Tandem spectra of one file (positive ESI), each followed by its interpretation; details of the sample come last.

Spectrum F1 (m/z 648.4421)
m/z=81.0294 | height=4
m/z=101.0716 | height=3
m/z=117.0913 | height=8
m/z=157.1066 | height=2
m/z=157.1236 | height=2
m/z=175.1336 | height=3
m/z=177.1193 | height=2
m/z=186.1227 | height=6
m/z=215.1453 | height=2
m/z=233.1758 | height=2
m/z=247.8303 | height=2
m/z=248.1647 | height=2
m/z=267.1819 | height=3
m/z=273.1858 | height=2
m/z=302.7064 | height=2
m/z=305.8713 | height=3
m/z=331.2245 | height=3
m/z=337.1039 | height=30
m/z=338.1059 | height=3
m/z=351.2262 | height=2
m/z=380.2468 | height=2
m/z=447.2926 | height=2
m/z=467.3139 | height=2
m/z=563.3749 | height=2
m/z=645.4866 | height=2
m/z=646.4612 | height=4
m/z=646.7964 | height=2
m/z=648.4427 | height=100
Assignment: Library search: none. No formula scored well. Small ions: 117.0913 C6H13O2+, 101.0716 C4H9N2O+. Eluted at 9.7 min.

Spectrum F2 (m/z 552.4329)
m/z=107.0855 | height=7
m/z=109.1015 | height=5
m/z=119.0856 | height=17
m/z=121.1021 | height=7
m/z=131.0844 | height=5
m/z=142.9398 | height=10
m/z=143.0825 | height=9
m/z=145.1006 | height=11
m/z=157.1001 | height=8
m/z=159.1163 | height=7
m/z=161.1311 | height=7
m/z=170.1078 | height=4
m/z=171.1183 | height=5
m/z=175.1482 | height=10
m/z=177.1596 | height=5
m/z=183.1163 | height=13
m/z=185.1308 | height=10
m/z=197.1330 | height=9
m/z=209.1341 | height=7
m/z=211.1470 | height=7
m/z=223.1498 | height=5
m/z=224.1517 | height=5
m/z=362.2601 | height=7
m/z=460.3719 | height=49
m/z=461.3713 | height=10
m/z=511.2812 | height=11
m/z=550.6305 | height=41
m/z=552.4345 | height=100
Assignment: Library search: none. No formula scored well. Neutral losses: C3H9NO2 to 461.3713. Small ions: 159.1163 C12H15+, 157.1001 C12H13+, 145.1006 C11H13+, 131.0844 C10H11+, 119.0856 C9H11+, 109.1015 C8H13+, 107.0855 C8H11+. Eluted at 9.8 min.

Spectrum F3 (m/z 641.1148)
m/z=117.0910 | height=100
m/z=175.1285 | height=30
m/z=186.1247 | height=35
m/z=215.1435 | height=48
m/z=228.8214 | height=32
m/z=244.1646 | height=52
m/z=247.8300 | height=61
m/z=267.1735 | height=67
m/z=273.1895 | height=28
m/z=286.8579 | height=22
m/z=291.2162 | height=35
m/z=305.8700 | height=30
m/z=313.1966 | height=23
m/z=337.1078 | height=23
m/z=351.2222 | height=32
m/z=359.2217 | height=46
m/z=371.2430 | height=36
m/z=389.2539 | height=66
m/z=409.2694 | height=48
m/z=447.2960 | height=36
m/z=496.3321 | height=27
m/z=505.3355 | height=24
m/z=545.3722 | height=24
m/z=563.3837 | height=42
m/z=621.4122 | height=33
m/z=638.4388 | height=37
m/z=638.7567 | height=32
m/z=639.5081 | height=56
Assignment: Tentative composition C30H25O16+. A better scan would help confirm this. Much of the strong signal is not assigned to this ion. Eluted at 9.8 min.

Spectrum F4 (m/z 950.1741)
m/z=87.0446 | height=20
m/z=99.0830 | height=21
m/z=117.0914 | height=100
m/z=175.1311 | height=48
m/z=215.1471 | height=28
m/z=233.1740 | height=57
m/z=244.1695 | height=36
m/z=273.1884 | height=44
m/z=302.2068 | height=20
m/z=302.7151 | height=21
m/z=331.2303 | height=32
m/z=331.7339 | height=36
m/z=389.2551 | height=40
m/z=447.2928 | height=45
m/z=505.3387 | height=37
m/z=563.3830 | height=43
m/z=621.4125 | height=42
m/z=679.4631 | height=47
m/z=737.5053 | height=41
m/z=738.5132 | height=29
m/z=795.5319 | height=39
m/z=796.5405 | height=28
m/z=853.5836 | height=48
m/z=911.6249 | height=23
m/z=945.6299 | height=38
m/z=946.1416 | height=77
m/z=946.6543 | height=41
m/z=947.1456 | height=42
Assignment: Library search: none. No formula scored well. Small ions: 117.0914 C6H13O2+, 87.0446 C4H7O2+. Eluted at 9.8 min.

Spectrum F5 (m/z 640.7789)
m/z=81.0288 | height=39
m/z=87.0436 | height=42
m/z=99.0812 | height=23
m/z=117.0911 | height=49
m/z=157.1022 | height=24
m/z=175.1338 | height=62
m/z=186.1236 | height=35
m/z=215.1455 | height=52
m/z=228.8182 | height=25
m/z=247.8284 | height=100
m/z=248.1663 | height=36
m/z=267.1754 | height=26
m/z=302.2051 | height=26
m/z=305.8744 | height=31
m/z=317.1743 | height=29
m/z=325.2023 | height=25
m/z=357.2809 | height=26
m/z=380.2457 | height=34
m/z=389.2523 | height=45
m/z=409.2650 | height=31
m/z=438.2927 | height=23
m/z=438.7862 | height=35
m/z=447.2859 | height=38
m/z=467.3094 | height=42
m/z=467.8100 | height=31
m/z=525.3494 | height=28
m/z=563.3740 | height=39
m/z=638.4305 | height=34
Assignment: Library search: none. No formula scored well. Small ions: 117.0911 C6H13O2+, 99.0812 C6H11O+, 87.0436 C4H7O2+. Eluted at 9.8 min.

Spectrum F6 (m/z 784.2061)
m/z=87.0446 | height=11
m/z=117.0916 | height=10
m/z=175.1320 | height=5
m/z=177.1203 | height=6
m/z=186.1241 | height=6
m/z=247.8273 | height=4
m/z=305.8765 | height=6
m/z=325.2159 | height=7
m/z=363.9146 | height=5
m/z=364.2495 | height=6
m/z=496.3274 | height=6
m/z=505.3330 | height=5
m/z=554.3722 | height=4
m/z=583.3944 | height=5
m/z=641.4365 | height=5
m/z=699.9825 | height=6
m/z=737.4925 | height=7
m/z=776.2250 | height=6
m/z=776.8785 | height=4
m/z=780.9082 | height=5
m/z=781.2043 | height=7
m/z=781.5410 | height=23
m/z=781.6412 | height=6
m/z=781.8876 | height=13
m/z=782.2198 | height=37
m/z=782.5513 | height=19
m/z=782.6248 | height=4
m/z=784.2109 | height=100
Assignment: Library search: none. No formula scored well. Small ions: 117.0916 C6H13O2+, 87.0446 C4H7O2+. Eluted at 9.8 min.

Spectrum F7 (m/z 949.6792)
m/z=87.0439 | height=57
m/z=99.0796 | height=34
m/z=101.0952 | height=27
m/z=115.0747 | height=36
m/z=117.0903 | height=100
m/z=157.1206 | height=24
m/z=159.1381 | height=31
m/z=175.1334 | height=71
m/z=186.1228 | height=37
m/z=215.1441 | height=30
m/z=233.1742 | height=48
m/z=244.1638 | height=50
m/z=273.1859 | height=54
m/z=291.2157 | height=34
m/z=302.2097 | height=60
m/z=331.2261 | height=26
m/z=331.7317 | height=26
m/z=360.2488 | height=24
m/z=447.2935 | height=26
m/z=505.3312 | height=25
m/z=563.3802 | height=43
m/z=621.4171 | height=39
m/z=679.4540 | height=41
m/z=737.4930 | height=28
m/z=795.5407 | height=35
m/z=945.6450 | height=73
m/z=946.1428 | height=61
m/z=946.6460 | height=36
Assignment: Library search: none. No formula scored well. Small ions: 159.1381 C9H19O2+, 87.0439 C4H7O2+. Eluted at 9.8 min.

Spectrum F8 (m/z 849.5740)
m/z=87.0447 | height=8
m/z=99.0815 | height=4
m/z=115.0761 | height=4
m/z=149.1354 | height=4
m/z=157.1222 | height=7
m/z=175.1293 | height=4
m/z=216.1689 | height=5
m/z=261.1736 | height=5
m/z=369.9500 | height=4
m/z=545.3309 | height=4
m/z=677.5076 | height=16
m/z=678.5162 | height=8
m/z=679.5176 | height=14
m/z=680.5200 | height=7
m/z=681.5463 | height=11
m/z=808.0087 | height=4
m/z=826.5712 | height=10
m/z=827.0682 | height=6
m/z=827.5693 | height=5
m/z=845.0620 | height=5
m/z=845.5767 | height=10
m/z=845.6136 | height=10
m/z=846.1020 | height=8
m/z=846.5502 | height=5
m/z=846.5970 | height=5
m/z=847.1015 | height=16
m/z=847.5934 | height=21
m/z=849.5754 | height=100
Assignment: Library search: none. No formula scored well. Small ions: 157.1222 C9H17O2+, 115.0761 C6H11O2+, 87.0447 C4H7O2+. Eluted at 9.8 min.

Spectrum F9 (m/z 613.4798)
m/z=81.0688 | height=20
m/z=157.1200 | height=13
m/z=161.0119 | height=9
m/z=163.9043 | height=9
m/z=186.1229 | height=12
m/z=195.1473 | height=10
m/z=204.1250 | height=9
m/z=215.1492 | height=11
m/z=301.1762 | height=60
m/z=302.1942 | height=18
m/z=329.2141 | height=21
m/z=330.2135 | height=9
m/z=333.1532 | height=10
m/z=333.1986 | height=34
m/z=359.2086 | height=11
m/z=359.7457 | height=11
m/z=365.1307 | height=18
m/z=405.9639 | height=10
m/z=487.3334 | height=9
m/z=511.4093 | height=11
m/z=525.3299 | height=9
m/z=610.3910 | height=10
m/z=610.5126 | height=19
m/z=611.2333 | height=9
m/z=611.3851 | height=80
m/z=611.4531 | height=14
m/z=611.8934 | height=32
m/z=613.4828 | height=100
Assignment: Tentative composition C39H65O5+. A better scan would help confirm this. Much of the strong signal is not assigned to this ion. Eluted at 9.8 min.

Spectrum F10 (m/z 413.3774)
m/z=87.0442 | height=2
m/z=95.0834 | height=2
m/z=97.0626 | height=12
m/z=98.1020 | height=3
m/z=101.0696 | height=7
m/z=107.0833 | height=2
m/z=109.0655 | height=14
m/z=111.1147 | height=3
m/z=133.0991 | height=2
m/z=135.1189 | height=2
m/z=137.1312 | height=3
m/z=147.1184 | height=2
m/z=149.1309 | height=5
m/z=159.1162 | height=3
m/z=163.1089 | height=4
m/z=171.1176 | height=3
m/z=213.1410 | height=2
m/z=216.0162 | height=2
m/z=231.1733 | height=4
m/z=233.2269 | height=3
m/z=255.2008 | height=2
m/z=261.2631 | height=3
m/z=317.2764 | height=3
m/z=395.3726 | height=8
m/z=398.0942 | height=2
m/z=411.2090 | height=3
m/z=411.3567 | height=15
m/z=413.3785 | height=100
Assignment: Tentative composition C29H49O+. Eluted at 9.8 min.

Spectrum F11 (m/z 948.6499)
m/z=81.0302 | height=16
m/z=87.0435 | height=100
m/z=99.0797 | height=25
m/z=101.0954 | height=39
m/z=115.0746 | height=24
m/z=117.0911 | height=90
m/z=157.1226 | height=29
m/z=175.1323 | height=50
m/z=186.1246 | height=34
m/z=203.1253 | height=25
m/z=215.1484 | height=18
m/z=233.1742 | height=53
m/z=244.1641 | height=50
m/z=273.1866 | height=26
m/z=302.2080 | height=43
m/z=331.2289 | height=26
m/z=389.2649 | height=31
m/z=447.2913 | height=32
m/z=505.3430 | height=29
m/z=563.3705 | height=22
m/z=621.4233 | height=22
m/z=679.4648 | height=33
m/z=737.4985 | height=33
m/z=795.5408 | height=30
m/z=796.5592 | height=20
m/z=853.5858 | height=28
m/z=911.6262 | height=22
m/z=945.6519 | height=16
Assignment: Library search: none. No formula scored well. Small ions: 157.1226 C9H17O2+, 117.0911 C6H13O2+, 87.0435 C4H7O2+. Eluted at 9.8 min.

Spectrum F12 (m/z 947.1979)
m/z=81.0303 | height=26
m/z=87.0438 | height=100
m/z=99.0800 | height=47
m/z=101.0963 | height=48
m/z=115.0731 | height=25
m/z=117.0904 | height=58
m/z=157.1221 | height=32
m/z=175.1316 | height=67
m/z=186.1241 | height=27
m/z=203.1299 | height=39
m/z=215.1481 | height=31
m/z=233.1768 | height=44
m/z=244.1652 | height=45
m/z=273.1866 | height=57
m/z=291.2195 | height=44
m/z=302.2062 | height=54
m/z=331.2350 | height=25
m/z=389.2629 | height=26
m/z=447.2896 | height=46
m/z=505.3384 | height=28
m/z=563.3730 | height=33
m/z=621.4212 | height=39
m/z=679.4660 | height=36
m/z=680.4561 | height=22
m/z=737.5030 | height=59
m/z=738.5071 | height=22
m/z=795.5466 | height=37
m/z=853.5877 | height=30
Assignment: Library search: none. No formula scored well. Small ions: 101.0963 C6H13O+, 87.0438 C4H7O2+. Eluted at 9.8 min.

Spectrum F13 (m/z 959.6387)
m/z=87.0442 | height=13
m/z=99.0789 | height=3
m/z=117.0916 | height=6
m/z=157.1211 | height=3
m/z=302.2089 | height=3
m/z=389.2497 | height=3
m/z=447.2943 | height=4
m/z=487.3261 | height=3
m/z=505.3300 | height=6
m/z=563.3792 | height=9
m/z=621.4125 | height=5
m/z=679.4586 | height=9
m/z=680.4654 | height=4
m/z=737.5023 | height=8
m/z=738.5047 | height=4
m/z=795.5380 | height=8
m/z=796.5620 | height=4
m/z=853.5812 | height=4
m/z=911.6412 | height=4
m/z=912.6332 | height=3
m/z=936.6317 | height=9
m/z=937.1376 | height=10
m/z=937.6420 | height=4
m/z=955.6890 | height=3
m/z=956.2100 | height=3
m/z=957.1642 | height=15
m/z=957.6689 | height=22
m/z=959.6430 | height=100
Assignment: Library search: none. No formula scored well. Small ions: 117.0916 C6H13O2+, 87.0442 C4H7O2+. Eluted at 9.9 min.

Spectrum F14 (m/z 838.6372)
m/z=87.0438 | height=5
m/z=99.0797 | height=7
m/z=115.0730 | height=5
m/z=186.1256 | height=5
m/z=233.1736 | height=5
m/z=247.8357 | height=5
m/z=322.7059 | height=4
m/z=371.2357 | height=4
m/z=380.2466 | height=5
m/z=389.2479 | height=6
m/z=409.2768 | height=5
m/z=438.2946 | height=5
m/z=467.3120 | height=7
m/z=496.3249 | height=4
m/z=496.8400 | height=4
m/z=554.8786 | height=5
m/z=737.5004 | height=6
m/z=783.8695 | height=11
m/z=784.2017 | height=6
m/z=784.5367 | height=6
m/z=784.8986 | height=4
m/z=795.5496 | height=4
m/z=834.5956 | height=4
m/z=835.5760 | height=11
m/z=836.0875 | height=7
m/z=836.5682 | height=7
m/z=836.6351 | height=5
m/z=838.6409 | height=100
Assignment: Ion formula C46H89NNaO10+; adduct and structure open. Another ion of the same compound would help confirm this. Eluted at 9.9 min.

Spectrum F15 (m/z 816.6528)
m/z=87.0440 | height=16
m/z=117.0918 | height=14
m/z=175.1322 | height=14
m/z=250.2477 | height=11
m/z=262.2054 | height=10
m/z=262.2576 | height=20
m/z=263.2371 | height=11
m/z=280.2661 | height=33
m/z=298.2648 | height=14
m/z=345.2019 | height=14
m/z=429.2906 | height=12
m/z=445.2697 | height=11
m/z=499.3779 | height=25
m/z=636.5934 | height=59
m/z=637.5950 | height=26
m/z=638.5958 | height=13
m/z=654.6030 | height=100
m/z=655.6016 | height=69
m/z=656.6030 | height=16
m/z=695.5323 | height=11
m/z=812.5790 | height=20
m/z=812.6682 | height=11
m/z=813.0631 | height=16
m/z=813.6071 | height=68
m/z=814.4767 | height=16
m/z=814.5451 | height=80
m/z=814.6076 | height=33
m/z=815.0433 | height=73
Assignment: Tentative composition C46H90NO10+. A better scan would help confirm this. Eluted at 9.9 min.

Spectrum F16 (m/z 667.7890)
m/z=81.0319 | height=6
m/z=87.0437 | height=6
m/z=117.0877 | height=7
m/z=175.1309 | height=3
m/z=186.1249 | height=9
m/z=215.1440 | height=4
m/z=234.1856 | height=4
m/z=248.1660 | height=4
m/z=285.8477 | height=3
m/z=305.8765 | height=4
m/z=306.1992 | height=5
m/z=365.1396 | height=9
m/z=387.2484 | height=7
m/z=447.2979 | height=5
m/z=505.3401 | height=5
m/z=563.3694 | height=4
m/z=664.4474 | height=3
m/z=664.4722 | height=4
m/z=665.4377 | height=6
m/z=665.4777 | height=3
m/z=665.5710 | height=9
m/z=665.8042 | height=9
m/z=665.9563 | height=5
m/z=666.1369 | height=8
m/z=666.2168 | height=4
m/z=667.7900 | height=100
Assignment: Reads as inorganic or metal-containing ion. A better scan would help confirm this. Eluted at 9.9 min.

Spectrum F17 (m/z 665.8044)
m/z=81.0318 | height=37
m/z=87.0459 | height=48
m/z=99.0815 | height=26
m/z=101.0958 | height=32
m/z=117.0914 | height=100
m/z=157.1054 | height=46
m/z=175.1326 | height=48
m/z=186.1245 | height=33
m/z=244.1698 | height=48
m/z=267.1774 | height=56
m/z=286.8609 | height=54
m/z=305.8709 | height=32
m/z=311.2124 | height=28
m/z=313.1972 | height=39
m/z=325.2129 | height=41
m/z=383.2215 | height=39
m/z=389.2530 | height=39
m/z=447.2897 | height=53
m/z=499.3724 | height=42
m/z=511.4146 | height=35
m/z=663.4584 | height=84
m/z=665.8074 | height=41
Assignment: Reads as inorganic or metal-containing ion. A better scan would help confirm this. Eluted at 9.9 min.

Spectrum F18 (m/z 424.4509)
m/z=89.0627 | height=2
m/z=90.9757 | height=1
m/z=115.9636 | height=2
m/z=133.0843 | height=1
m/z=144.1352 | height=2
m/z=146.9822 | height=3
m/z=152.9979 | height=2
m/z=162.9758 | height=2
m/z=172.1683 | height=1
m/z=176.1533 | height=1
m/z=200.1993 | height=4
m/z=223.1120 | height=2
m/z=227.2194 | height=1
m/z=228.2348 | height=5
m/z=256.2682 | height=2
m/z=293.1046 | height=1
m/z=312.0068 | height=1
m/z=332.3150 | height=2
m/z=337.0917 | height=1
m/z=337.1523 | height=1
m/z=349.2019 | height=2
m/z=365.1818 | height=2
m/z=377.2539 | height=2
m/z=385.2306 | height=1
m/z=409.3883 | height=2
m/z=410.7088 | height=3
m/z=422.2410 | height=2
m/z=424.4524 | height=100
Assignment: Tentative composition C28H58NO+. A better scan would help confirm this. Eluted at 9.9 min.

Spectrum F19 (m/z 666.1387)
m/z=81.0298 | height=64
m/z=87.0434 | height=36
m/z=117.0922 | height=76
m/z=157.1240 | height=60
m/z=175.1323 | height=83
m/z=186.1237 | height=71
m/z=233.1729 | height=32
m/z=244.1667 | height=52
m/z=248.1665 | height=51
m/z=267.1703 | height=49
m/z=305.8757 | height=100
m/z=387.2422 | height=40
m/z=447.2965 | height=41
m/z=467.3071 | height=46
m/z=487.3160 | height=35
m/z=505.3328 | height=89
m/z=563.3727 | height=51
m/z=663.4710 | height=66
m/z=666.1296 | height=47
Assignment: Reads as inorganic or metal-containing ion. A better scan would help confirm this. Eluted at 10.0 min.

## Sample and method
Species: Homo sapiens
Acquired on: maXis
Preparation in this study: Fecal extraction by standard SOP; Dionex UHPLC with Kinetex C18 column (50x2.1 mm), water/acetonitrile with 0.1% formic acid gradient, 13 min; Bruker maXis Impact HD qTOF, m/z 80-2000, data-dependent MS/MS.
Material: feces
Study: Danone fermentation study
Keywords: fecal, fermentation, fermented foods
